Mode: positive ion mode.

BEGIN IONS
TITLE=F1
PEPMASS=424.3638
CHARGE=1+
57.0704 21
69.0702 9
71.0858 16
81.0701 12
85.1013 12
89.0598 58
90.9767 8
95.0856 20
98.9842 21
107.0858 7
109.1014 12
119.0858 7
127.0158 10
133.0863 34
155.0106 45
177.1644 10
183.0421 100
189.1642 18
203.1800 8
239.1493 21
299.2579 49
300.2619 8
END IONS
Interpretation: Ion formula C22H50NO6+; adduct and structure open. Much of the strong signal is not assigned to this ion. Retention time: 6.1 min.

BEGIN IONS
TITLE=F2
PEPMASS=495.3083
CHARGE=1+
67.0546 5 C5H7+
81.0700 8 C6H9+
83.0857 4 C6H11+
95.0856 8 C7H11+
97.1013 4 C7H13+
98.9842 50 H4O4P+
109.1014 5 C8H13+
155.0105 100 C3H8O5P+
173.0213 22 C3H10O6P+
229.0472 12 C6H14O7P+
END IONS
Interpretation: Ion C24H48O8P+, likely [M+H]+ of C24H47O8P; structure open. Class: Glycerophospholipids. Retention time: 6.2 min.

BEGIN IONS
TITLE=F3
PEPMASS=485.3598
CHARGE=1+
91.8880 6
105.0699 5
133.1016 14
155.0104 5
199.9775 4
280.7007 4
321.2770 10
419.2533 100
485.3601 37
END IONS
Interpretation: Best ion formula, uncertain: C29H50NaO4+. Another ion of the same compound would help confirm this. Much of the strong signal is not assigned to this ion. Retention time: 6.2 min.

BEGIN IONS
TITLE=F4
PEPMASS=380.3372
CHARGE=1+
57.0704 28 C4H9+
69.0702 5 C5H9+
71.0858 21 C5H11+
73.0651 4 C4H9O+
85.1013 11 C6H13+
89.0598 100
95.0859 6 C7H11+
97.0648 4 C6H9O+
97.1013 6 C7H13+
107.0703 4 C4H11O3+
133.0863 27
134.0898 5
151.0966 7 C6H15O4+
177.1129 7
195.1233 29 C8H19O5+ (C12H27N lost)
363.3112 18 C20H43O5+ (NH3 lost)
364.3142 5
END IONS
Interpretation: Likely 3,6,9,12-Tetraoxatetracosan-1-ol, CCCCCCCCCCCCOCCOCCOCCOCCO or a close isomer (C20H42O5, [M+NH4]+). Class: Organooxygen compounds. Retention time: 6.2 min.
Ranked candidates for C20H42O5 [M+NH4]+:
  3,6,9,12-Tetraoxatetracosan-1-ol, CCCCCCCCCCCCOCCOCCOCCOCCO: 0.78
  2-[2-[2-[2-(5-methylundecoxy)ethoxy]ethoxy]ethoxy]ethanol, CCCCCCC(C)CCCCOCCOCCOCCOCCO: 0.05
  something else: 0.17

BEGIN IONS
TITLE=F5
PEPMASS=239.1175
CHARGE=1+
55.0548 3 C4H7+ (C11H8N2O lost)
60.0448 3 C2H6NO+ (C13H9N lost)
80.0496 3 C5H6N+ (C10H9NO lost)
89.0598 13
90.9768 25
100.1122 3
110.8565 3
112.9655 3
118.0655 5 C8H8N+ (C7H7NO lost)
121.1013 4
123.0806 9 C8H11O+ (C7H4N2 lost)
133.0862 3
135.1172 4
146.0603 22 C9H8NO+ (C6H7N lost)
147.0685 20 C9H9NO+•
148.0714 3
160.0754 5 C10H10NO+ (C5H5N lost)
172.9915 3
198.0917 7 C13H12NO+ (C2H3N lost)
211.1233 7 C14H15N2+ (CO lost)
224.0945 6 C14H12N2O+•
239.1179 100 C15H15N2O+ (precursor)
END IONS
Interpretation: Best ion formula, uncertain: C15H15N2O+. A better scan would help confirm this. Retention time: 6.2 min.

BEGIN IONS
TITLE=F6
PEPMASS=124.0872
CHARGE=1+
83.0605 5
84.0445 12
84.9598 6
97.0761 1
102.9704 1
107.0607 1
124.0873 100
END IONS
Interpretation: Best ion formula, uncertain: C6H10N3+. Retention time: 6.2 min.

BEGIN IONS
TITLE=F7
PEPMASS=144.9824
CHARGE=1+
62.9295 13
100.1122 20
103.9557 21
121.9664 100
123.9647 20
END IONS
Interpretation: Reads as inorganic or metal-containing ion. Retention time: 6.2 min.

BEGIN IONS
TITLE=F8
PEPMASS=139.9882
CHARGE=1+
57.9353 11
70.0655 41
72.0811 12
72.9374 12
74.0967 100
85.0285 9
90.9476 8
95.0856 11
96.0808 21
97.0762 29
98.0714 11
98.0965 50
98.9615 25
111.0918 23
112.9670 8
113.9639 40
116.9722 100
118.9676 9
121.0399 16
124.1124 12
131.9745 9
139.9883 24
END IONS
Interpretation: Reads as inorganic or metal-containing ion. A better scan would help confirm this. Retention time: 6.2 min.

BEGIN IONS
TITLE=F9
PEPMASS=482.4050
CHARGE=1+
89.0598 100
133.0863 76
155.0106 12
177.1124 25
195.1231 7 C8H19O5+
239.1492 5 C10H23O6+
283.1752 90 C12H27O7+ (C13H29N lost)
284.1786 13
END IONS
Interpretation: Ion C25H56NO7+, likely [M+NH4]+ of C25H52O7; structure open. Class: Organooxygen compounds. Retention time: 6.3 min.
Ranked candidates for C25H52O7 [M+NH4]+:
  CCCCCCCCCCCCCOCCOCCOCCOCCOCCOCCO: 0.27
  CCCCCCCCCCCC(C)OCCOCCOCCOCCOCCOCCO (in silico): 0.08
  something else: 0.65

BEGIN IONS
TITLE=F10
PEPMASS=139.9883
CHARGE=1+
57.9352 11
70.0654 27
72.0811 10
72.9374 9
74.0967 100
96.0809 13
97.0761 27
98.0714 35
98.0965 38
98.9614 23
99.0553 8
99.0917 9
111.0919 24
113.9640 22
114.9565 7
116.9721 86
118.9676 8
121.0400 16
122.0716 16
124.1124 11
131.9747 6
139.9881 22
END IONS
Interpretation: Reads as inorganic or metal-containing ion. A better scan would help confirm this. Retention time: 6.4 min.

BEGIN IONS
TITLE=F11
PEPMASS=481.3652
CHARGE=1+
57.0704 12 C4H9+
69.0702 11 C5H9+
73.0471 7
81.0699 11 C6H9+
89.0598 100
91.0575 12
98.9844 23
133.0863 64
155.0105 59
165.0911 24 C10H13O2+
166.0948 10
177.1122 11
223.0638 18
224.0641 13
225.0430 19
225.0607 8
226.0433 13
283.1755 45
299.0620 11
300.0623 18
301.0600 14
481.3649 39 C30H50NaO3+ (precursor)
END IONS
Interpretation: Ion C30H50NaO3+, likely [M+Na]+ of C30H50O3; structure open. A better scan would help confirm this. Retention time: 6.4 min.
Ranked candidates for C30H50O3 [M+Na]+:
  CC(=O)C(C)CCCC(C)CCCC(C)CCCC1(C)CCc2c(C)c(O)c(C)c(C)c2O1: 0.07
  Cc1c(C)c2c(c(C)c1OC=O)CCC(C)(CCCC(C)CCCC(C)CCCC(C)C)O2: 0.06
  CC(=O)Oc1c(C)c(C)c2c(c1C)CCC(CCCC(C)CCCC(C)CCCC(C)C)O2: 0.04
  something else: 0.83

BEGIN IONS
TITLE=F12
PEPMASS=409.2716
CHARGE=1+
55.0547 6 C4H7+
57.0340 8 C3H5O+
57.0705 11 C4H9+
69.0702 7 C5H9+
71.0859 12 C5H11+
81.0701 12 C6H9+
83.0857 13 C6H11+
83.8736 5
85.1014 7 C6H13+
90.9767 9
95.0857 11 C7H11+
97.1014 15 C7H13+
98.9842 42 H4O4P+
109.1014 12 C8H13+
111.1171 10 C8H15+
149.0235 5
149.0966 6 C10H13O+
151.0758 8 C9H11O2+
155.0105 100 C3H8O5P+
183.0421 80 C5H12O5P+
184.8892 6
219.2358 5
END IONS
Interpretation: Best ion formula, uncertain: C20H42O6P+. Retention time: 6.5 min.

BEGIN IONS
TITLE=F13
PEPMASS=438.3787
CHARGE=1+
57.0704 5 C4H9+
69.0703 5 C5H9+
85.1013 5 C6H13+
89.0598 100
90.9767 11
95.0856 13 C7H11+
107.0859 6 C8H11+
109.1014 8 C8H13+
123.1171 5 C9H15+
133.0862 69
151.0969 7 C6H15O4+
155.0108 6
177.1123 10
183.0423 6
184.8896 4
191.1803 5 C14H23+
195.1233 6 C8H19O5+
203.1802 5 C15H23+
221.0093 4
239.1489 57 C10H23O6+ (C13H29N lost)
240.1523 4
311.7839 5
END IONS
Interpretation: Ion C23H52NO6+, likely [M+NH4]+ of C23H48O6; structure open. Class: Organooxygen compounds. Retention time: 6.5 min.
Ranked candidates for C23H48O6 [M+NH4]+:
  2-[2-[2-[2-(2-tridecoxyethoxy)ethoxy]ethoxy]ethoxy]ethanol, CCCCCCCCCCCCCOCCOCCOCCOCCOCCO: 0.13
  CCCCCCCCCCCC(C)OCCOCCOCCOCCOCCO (in silico): 0.08
  CCCCCCCC(CCCCC)OCCOCCOCCOCCOCCO: 0.03
  something else: 0.76

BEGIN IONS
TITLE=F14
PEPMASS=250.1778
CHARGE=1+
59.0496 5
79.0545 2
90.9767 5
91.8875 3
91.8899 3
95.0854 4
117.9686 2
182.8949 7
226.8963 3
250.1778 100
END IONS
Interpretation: Ion formula C13H25NNaO2+; adduct and structure open. Another ion of the same compound would help confirm this. Retention time: 6.5 min.

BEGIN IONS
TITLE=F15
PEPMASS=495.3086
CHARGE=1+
67.0546 6 C5H7+
69.0702 7 C5H9+
81.0701 11 C6H9+
89.0598 6 C4H9O2+
95.0856 13 C7H11+
98.9843 54 H4O4P+
109.1015 6 C8H13+
155.0106 100 C3H8O5P+
173.0212 16 C3H10O6P+
229.0472 6 C6H14O7P+
357.2786 5
END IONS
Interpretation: Ion C24H48O8P+, likely [M+H]+ of C24H47O8P; structure open. Class: Glycerophospholipids. Retention time: 6.5 min.

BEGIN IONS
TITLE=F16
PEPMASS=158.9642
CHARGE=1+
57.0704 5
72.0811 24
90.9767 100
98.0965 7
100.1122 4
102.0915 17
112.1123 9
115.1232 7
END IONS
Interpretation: Reads as inorganic or metal-containing ion. A better scan would help confirm this. Retention time: 6.5 min.

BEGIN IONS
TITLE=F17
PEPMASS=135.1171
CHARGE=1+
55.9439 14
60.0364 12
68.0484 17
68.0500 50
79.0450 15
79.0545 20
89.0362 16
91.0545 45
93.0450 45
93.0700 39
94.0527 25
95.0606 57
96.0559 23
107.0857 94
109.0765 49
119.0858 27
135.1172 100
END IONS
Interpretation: Ion formula C10H15+; adduct and structure open. A better scan would help confirm this. Retention time: 6.5 min.

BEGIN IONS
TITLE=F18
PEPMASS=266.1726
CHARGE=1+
55.0548 3 C4H7+
55.8937 3
60.0449 5 C2H6NO+
67.0547 4 C5H7+ (C8H18NNaO3 lost)
67.0839 4
69.0703 6 C5H9+ (C8H16NNaO3 lost)
81.0700 7 C6H9+ (C7H16NNaO3 lost)
90.9766 24
91.8889 7
95.0856 6 C7H11+ (C6H14NNaO3 lost)
97.1015 5 C7H13+ (C6H12NNaO3 lost)
98.9843 20
108.0553 4
109.1013 6 C8H13+ (C5H12NNaO3 lost)
121.1014 5 C9H13+ (C4H12NNaO3 lost)
158.9641 8
183.0923 8
217.2342 4
266.1728 100 C13H25NNaO3+ (precursor)
END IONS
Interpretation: Ion C13H25NNaO3+, likely [M+Na]+ of C13H25NO3; structure open. Class: Fatty Acyls. Another ion of the same compound would help confirm this. Retention time: 6.6 min.

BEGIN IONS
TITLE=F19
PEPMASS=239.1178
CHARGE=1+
55.0547 4 C4H7+ (C11H8N2O lost)
57.0704 3 C4H9+ (C11H6N2O lost)
69.0702 4 C5H9+ (C10H6N2O lost)
73.0287 4
81.0701 5 C6H9+ (C9H6N2O lost)
89.0598 17
90.9767 29
91.8880 5
95.0856 5 C7H11+ (C8H4N2O lost)
118.0654 6 C8H8N+ (C7H7NO lost)
121.1015 5
123.0807 15 C8H11O+ (C7H4N2 lost)
133.0860 4
135.1172 5
146.0604 37 C9H8NO+ (C6H7N lost)
147.0683 35 C9H9NO+•
160.0758 5 C10H10NO+ (C5H5N lost)
163.1117 4
198.0916 11 C13H12NO+ (C2H3N lost)
211.1234 5 C14H15N2+ (CO lost)
224.0942 4 C14H12N2O+•
239.1179 100 C15H15N2O+ (precursor)
END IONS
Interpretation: Best ion formula, uncertain: C15H15N2O+. This spectrum alone may not be enough to confirm it. Retention time: 6.6 min.

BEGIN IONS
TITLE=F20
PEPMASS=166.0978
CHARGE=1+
59.0608 6 C2H7N2+ (C6H5NO lost)
83.0605 8 C4H7N2+ (C4H5NO lost)
84.9598 29
102.9704 5
107.0606 7 C6H7N2+ (C2H5NO lost)
109.0762 5 C6H9N2+ (C2H3NO lost)
120.0810 24
121.1014 4
124.0873 100 C6H10N3+ (C2H2O lost)
125.0714 10 C6H9N2O+ (C2H3N lost)
125.0825 23
125.0906 7
125.1078 5
148.0874 12 C8H10N3+ (H2O lost)
150.1028 4
166.0977 34 C8H12N3O+ (precursor)
END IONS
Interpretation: Ion C8H12N3O+, likely [M+H]+ of C8H11N3O; structure open. Retention time: 6.6 min.
Ranked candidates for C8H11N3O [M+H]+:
  N-(2,5-dimethylpyrimidin-4-yl)acetamide, CC(=O)Nc1nc(C)ncc1C (in silico): 0.09
  CC(=O)Nc1cnc(C)nc1C (in silico): 0.04
  CC(=O)Nc1nc(C)cnc1C (in silico): 0.04
  something else: 0.83

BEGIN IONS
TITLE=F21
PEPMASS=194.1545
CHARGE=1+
58.0656 7 C3H8N+ (C9H12O lost)
60.0449 9 C2H6NO+ (C10H14 lost)
89.0598 29
93.0700 12 C7H9+ (C5H11NO lost)
107.0857 8 C8H11+ (C4H9NO lost)
109.1016 5 C8H13+ (C4H7NO lost)
124.0872 15
133.0864 6
135.0445 20
135.1172 100 C10H15+ (C2H5NO lost)
136.1206 11
152.1435 4 C10H18N+ (C2H2O lost)
154.1228 9 C9H16NO+ (C3H4 lost)
172.9781 4
194.1547 25 C12H20NO+ (precursor)
END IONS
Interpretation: Best ion formula, uncertain: C12H20NO+. A better scan would help confirm this. Retention time: 6.6 min.

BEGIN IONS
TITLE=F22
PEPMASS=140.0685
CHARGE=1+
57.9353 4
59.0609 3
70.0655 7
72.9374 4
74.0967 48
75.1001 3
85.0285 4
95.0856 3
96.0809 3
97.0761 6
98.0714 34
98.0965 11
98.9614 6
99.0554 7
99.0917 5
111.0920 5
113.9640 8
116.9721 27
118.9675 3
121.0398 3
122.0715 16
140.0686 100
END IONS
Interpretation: By mass alone: 99.0554 C4H7N2O+, 98.0714 C4H8N3+, 70.0655 C4H8N+, 59.0609 C2H7N2+. No formula scored well. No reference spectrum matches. Retention time: 6.7 min.
